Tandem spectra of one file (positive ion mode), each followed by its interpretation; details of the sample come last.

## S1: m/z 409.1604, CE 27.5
1) m/z:409.1605 ab:100 label:C19H25N2O8+ precursor
2) m/z:391.1499 ab:19 label:C19H23N2O7+
3) m/z:373.1396 ab:11 label:C19H21N2O6+
4) m/z:341.1129 ab:11 label:C18H17N2O5+
5) m/z:323.1031 ab:6 label:C18H15N2O4+
6) m/z:313.1184 ab:5 label:C17H17N2O4+
7) m/z:271.1077 ab:21 label:C15H15N2O3+
8) m/z:268.0843 ab:6
9) m/z:267.1131 ab:5 label:C16H15N2O2+
10) m/z:253.0976 ab:7
11) m/z:243.1130 ab:8 label:C14H15N2O2+
12) m/z:241.0972 ab:5 label:C14H13N2O2+
13) m/z:239.0816 ab:7
14) m/z:211.0863 ab:5 label:C13H11N2O+
Interpretation: C19H25N2O8+; most likely C19H24N2O8 as [M+H]+. No structure assigned. Estimated probability 0.76.

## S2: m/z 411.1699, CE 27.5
1) m/z:411.1700 ab:47 label:C26H23N2O3+ precursor
2) m/z:382.1308 ab:5
3) m/z:268.0970 ab:14 label:C16H14NO3+
4) m/z:254.0811 ab:13 label:C15H12NO3+
5) m/z:237.1386 ab:5 label:C16H17N2+
6) m/z:236.0702 ab:4
7) m/z:175.0391 ab:7 label:C10H7O3+
8) m/z:172.1117 ab:4
9) m/z:170.0964 ab:10 label:C12H12N+
10) m/z:144.0807 ab:100 label:C10H10N+
11) m/z:143.0729 ab:7
12) m/z:130.0652 ab:4 label:C9H8N+
13) m/z:117.0701 ab:6 label:C9H9+
14) m/z:95.0860 ab:4 label:C7H11+
Interpretation: Ion formula probably C26H23N2O3+. Estimated probability 0.53.

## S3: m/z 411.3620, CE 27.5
1) m/z:411.3635 ab:42 label:C29H47O+ precursor
2) m/z:177.1640 ab:29 label:C13H21+
3) m/z:149.1325 ab:32 label:C11H17+
4) m/z:135.1168 ab:29 label:C10H15+
5) m/z:123.1170 ab:67 label:C9H15+
6) m/z:121.1014 ab:46 label:C9H13+
7) m/z:119.0858 ab:30 label:C9H11+
8) m/z:109.1015 ab:47 label:C8H13+
9) m/z:107.0859 ab:54 label:C8H11+
10) m/z:105.0703 ab:29 label:C8H9+
11) m/z:95.0860 ab:88 label:C7H11+
12) m/z:93.0704 ab:46 label:C7H9+
13) m/z:81.0705 ab:100 label:C6H9+
14) m/z:67.0550 ab:36 label:C5H7+
Interpretation: C29H47O+; most likely C29H46O as [M+H]+. No structure assigned. Estimated probability 0.70.

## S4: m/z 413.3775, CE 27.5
1) m/z:413.3780 ab:68 label:C29H49O+ precursor
2) m/z:177.1638 ab:37 label:C13H21+
3) m/z:163.1481 ab:44 label:C12H19+
4) m/z:149.1325 ab:43 label:C11H17+
5) m/z:135.1168 ab:27 label:C10H15+
6) m/z:123.1170 ab:37 label:C9H15+
7) m/z:121.1014 ab:51 label:C9H13+
8) m/z:109.1015 ab:70 label:C8H13+
9) m/z:107.0859 ab:56 label:C8H11+
10) m/z:95.0860 ab:100 label:C7H11+
11) m/z:93.0704 ab:37 label:C7H9+
12) m/z:81.0705 ab:70 label:C6H9+
13) m/z:69.0707 ab:27 label:C5H9+
14) m/z:67.0550 ab:30 label:C5H7+
Interpretation: C29H49O+; most likely C29H48O as [M+H]+. No structure assigned. Class: Steroids and steroid derivatives. Estimated probability 0.85.

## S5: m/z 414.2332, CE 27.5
1) m/z:235.1326 ab:17 label:C14H19O3+
2) m/z:217.1221 ab:18 label:C14H17O2+
3) m/z:163.0600 ab:25 label:C6H11O5+
4) m/z:145.0496 ab:58 label:C6H9O4+
5) m/z:133.0497 ab:21 label:C5H9O4+
6) m/z:127.0392 ab:58 label:C6H7O3+
7) m/z:105.0703 ab:20 label:C8H9+
8) m/z:97.0289 ab:35 label:C5H5O2+
9) m/z:93.0704 ab:25 label:C7H9+
10) m/z:85.0290 ab:100 label:C4H5O2+
11) m/z:81.0705 ab:17 label:C6H9+
12) m/z:81.0342 ab:17 label:C5H5O+
13) m/z:73.0291 ab:19 label:C3H5O2+
14) m/z:69.0343 ab:35 label:C4H5O+
Interpretation: Ion formula probably C17H36NO10+. Estimated probability 0.56.
Ranked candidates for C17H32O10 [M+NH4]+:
1-Hexanol arabinosylglucoside, CCCCCCOC1OC(COC2OC(CO)C(O)C2O)C(O)C(O)C1O, p=0.14
hexyl 6-O-pentopyranosylhexopyranoside, CCCCCCOC1OC(COC2OCC(O)C(O)C2O)C(O)C(O)C1O, p=0.06
other, p=0.80

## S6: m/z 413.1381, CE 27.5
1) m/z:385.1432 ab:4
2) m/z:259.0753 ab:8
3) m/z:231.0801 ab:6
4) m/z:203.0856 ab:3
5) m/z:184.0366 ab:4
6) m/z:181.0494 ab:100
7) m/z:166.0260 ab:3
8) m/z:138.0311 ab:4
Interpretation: Formula candidates: C26H21O5+ 0.90. Assuming C26H21O5+: fragment formulas: 385.1432 C25H21O4+, 259.0753 C18H11O2+, 231.0801 C17H11O+, 181.0494 C9H9O4+.

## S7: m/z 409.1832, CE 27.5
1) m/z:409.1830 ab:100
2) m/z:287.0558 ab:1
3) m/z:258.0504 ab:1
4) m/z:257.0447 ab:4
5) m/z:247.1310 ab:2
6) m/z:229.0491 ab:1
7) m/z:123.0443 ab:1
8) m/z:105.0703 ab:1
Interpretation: Neutral losses: C6H10O5 to 247.1310. Low-mass fragments fit 123.0443 C7H7O2+, 105.0703 C8H9+.

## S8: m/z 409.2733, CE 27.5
1) m/z:409.2711 ab:49 label:C27H37O3+ precursor
2) m/z:221.1534 ab:57 label:C14H21O2+
3) m/z:147.1168 ab:44 label:C11H15+
4) m/z:145.1011 ab:56 label:C11H13+
5) m/z:121.1014 ab:42 label:C9H13+
6) m/z:119.0858 ab:88 label:C9H11+
7) m/z:109.1015 ab:51 label:C8H13+
8) m/z:107.0858 ab:68 label:C8H11+
9) m/z:105.0703 ab:100 label:C8H9+
10) m/z:95.0860 ab:78 label:C7H11+
11) m/z:95.0496 ab:41 label:C6H7O+
12) m/z:93.0704 ab:66 label:C7H9+
13) m/z:81.0705 ab:63 label:C6H9+
14) m/z:67.0550 ab:50 label:C5H7+
Interpretation: C27H37O3+; most likely C27H36O3 as [M+H]+. No structure assigned. Estimated probability 0.78.
Ranked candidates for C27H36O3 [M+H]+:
Apo-10'-violaxanthal, CC(C=CC=O)=CC=CC=C(C)C=CC=C(C)C=CC12OC1(C)CC(O)CC2(C)C, p=0.22
CC(C=CC=O)=CC=CC=C(C)C=CC=C(C)C1C=C2C(C)(C)CC(O)CC2(C)O1 (in silico), p=0.05
CC(=O)CCCC(C)(C)C(=O)C=CC(C)=CC=CC(C)=CC=CC=C(C)C=CC=O, p=0.03
other, p=0.70

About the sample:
Study organism: Carya illinoinensis
Instrument: Q Exactive
Study: Reference metabolome of Carya illinoinensis, several tissues, redundant spectra removed
